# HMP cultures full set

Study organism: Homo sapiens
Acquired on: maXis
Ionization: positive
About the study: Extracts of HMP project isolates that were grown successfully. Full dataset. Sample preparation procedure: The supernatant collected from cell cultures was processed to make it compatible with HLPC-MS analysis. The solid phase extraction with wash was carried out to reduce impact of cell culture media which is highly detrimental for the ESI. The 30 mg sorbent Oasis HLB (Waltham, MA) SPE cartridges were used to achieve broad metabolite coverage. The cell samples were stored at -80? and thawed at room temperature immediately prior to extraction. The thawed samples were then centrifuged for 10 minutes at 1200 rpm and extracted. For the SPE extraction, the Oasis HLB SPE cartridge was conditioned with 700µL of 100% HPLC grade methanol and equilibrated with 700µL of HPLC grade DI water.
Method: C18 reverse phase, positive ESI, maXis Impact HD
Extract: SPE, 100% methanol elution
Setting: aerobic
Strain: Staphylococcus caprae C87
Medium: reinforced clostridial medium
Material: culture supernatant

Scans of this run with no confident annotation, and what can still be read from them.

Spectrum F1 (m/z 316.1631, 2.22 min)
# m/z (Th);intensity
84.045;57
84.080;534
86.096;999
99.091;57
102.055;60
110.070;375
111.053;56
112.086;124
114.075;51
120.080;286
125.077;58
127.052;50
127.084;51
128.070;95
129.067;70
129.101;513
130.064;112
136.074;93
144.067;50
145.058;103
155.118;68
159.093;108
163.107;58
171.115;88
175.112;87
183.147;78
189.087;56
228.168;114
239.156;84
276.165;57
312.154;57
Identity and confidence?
Small ions: 102.055 C4H8NO2+, 99.091 C5H11N2+, 86.096 C5H12N+, 84.080 C5H10N+, 84.045 C4H6NO+. Formula: undetermined. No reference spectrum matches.

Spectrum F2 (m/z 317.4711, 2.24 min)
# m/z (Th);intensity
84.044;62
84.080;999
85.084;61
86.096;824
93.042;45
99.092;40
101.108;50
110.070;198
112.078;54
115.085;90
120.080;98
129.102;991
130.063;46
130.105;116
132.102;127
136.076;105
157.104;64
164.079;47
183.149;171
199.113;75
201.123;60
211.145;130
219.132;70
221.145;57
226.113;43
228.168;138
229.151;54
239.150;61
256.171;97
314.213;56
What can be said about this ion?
Small ions: 115.085 C5H11N2O+, 86.096 C5H12N+, 84.080 C5H10N+, 84.044 C4H6NO+. Formula: undetermined. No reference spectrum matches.

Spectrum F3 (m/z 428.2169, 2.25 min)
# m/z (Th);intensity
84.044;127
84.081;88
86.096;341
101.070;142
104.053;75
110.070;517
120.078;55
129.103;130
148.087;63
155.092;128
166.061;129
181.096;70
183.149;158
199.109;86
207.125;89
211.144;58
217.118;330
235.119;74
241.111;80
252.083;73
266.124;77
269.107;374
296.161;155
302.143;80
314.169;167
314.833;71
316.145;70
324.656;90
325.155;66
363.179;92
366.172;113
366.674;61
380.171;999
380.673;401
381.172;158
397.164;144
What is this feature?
Small ions: 101.070 C4H9N2O+, 86.096 C5H12N+, 84.081 C5H10N+, 84.044 C4H6NO+. Formula: undetermined. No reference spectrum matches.

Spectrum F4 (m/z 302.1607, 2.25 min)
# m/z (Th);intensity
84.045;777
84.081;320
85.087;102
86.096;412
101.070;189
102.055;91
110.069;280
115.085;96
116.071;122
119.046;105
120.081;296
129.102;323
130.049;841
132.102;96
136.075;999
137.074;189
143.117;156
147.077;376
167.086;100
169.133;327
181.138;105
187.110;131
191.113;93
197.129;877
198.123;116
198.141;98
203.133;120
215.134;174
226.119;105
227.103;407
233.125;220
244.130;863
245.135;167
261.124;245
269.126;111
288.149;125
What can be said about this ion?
Small ions: 130.049 C5H8NO3+, 116.071 C5H10NO2+, 102.055 C4H8NO2+, 101.070 C4H9N2O+, 86.096 C5H12N+, 84.081 C5H10N+, 84.045 C4H6NO+. Ranked ion formulas (unconfirmed): C15H20N5O2+ (score 0.25, explains 71%). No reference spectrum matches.

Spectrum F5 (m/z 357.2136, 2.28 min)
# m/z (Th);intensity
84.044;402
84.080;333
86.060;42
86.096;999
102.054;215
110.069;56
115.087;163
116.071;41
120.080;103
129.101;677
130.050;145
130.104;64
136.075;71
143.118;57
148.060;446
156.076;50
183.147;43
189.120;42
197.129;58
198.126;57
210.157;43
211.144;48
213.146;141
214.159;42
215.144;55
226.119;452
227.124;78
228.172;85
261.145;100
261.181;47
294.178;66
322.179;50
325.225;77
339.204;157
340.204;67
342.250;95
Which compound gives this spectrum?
Assigned ions: 226.119 C10H16N3O3+, 148.060 C5H10NO4+, 86.096 C5H12N+, 84.044 C4H6NO+. Ion C16H29N4O5+, likely [M+H]+ of C16H28N4O5; structure open.

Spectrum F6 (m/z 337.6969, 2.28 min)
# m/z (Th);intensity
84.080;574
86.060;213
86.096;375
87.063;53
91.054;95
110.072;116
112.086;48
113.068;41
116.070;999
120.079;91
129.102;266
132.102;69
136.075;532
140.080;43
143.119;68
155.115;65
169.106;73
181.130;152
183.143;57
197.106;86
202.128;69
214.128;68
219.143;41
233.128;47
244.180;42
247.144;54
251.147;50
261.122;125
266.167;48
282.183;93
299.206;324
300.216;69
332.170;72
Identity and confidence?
Small ions: 116.070 C5H10NO2+, 91.054 C7H7+, 86.096 C5H12N+, 86.060 C4H8NO+, 84.080 C5H10N+. Formula: undetermined. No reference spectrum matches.

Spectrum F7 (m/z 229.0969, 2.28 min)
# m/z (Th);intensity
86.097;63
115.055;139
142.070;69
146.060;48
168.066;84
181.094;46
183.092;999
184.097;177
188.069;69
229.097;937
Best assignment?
Tentatively CC1=NC(C(=O)O)Cc2c1[nH]c1ccccc21 (C13H12N2O2, [M+H]+). A better scan would help confirm this.
Candidates for C13H12N2O2 [M+H]+, with the chance of each: CC1=NC(C(=O)O)Cc2c1[nH]c1ccccc21: 0.56 | something else: 0.44

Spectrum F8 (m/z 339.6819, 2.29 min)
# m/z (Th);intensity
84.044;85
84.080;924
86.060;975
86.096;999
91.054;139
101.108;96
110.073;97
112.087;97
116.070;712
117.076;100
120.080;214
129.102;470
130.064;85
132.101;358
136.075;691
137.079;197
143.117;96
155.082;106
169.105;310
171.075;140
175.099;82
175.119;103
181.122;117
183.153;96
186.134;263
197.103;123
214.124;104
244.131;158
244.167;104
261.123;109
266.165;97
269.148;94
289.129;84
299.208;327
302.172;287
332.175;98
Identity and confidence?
Small ions: 130.064 C9H8N+, 116.070 C5H10NO2+, 91.054 C7H7+, 86.096 C5H12N+, 86.060 C4H8NO+, 84.080 C5H10N+, 84.044 C4H6NO+. Formula: undetermined. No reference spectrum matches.

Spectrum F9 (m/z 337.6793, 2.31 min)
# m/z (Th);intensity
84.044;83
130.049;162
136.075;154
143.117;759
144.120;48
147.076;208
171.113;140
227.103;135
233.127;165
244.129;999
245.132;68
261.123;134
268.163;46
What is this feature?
Small ions: 130.049 C5H8NO3+, 84.044 C4H6NO+. Formula: undetermined. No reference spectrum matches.

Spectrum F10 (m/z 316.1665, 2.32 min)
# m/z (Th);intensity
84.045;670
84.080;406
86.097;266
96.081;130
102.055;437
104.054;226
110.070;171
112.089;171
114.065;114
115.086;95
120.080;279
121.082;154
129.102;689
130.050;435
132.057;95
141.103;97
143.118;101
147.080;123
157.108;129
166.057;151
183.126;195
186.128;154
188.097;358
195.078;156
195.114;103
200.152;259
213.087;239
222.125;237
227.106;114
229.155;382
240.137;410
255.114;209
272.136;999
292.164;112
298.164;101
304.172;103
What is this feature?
Small ions: 143.118 C7H15N2O+, 130.050 C5H8NO3+, 115.086 C5H11N2O+, 102.055 C4H8NO2+, 96.081 C6H10N+, 86.097 C5H12N+, 84.080 C5H10N+, 84.045 C4H6NO+. Ranked ion formulas (unconfirmed): C17H22N3O3+ (score 0.26, explains 83%). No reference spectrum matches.

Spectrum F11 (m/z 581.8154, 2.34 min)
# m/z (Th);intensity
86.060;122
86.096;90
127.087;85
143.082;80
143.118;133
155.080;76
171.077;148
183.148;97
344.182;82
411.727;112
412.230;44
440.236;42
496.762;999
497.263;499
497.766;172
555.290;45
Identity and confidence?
Small ions: 86.096 C5H12N+, 86.060 C4H8NO+. Formula: undetermined. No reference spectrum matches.

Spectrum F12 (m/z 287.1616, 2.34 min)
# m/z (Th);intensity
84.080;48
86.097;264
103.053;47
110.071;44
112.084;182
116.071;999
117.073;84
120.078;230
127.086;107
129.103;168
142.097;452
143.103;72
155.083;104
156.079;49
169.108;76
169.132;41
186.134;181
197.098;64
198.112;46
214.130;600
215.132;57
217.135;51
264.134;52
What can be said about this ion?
Small ions: 116.071 C5H10NO2+, 86.097 C5H12N+. Formula: undetermined. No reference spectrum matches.

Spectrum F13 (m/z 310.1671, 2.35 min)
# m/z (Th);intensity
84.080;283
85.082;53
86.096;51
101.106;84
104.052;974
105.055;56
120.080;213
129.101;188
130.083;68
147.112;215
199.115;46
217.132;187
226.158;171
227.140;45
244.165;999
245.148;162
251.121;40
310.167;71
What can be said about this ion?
Small ions: 101.106 C5H13N2+, 86.096 C5H12N+, 84.080 C5H10N+. Ranked ion formulas (unconfirmed): C13H28NO5S+ (score 0.10, explains 54%). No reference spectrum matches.

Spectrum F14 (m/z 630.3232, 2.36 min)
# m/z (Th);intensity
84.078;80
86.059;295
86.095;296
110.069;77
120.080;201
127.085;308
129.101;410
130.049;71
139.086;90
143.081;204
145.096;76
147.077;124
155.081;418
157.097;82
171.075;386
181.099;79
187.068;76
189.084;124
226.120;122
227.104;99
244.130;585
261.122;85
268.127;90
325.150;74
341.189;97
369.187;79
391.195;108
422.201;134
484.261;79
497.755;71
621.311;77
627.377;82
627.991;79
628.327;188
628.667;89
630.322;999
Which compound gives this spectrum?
Ion C30H44N7O8+, likely [M+H]+ of C30H43N7O8; structure open. A better scan would help confirm this.
Candidates for C30H43N7O8 [M+H]+, with the chance of each: NCCCCC(NC(=O)C1CCC(=O)N1)C(=O)NC(Cc1ccccc1)C(=O)N1CCCC1C(=O)NC(CCC(N)=O)C(=O)O (in silico): 0.17 | something else: 0.83

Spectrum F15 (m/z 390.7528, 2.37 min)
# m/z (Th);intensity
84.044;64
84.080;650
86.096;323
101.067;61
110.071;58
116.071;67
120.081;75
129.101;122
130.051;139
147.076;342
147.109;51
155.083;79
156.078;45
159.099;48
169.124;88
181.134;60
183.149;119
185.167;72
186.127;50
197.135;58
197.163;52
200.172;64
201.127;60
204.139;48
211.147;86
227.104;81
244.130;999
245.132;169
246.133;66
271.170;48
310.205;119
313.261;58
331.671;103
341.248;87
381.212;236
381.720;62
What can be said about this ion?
Small ions: 147.076 C5H11N2O3+, 116.071 C5H10NO2+, 86.096 C5H12N+, 84.080 C5H10N+, 84.044 C4H6NO+. Formula: undetermined. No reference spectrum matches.

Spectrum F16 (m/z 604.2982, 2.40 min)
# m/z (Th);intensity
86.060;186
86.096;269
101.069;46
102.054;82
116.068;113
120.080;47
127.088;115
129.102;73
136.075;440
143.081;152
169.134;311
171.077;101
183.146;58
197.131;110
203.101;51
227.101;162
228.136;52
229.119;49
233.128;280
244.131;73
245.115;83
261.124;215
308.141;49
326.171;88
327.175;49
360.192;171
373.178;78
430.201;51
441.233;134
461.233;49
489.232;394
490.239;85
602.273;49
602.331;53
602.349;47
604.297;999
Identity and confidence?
Peaks explained: 489.232 C24H33N4O7+, 261.124 C14H17N2O3+, 233.128 C13H17N2O2+, 169.134 C9H17N2O+, 136.075 C8H10NO+, 86.096 C5H12N+. Tentatively beta-casochemotide-1, CC(C)C(NC(=O)C1CCCN1C(=O)C(N)Cc1ccc(O)cc1)C(=O)NC(CCC(=O)O)C(=O)N1CCCC1C(=O)O or a related isomer (C29H41N5O9, [M+H]+).
Candidates for C29H41N5O9 [M+H]+, with the chance of each: beta-casochemotide-1, CC(C)C(NC(=O)C1CCCN1C(=O)C(N)Cc1ccc(O)cc1)C(=O)NC(CCC(=O)O)C(=O)N1CCCC1C(=O)O: 0.52 | something else: 0.48
